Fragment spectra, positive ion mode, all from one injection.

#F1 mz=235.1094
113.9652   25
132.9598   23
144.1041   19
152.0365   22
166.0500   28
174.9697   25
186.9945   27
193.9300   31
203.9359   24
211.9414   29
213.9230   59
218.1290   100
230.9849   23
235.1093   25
No confident formula. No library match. Eluted at 0.5 min.

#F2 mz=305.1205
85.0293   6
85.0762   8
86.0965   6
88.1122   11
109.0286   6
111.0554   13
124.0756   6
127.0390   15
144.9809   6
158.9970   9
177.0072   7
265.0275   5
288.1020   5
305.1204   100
Fragments with one fitting formula: 111.0554 C5H7N2O+, 88.1122 C5H14N+, 85.0762 C4H9N2+. No confident formula. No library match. Eluted at 0.5 min.

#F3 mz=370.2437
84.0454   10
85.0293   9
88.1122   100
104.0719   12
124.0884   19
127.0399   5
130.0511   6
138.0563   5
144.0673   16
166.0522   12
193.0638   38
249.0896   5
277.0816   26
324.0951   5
Fragments with one fitting formula: 88.1122 C5H14N+, 85.0293 C4H5O2+, 84.0454 C4H6NO+. No confident formula. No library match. Eluted at 0.5 min.

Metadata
Organism or sample type: Zea mays
Instrument: Q-Exactive
Preparation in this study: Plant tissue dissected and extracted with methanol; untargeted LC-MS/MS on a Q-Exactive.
Material: corn plant tissue
Extract: methanol
Treatment: untreated control
Data set: Corn-Bacillus Interaction V
Repository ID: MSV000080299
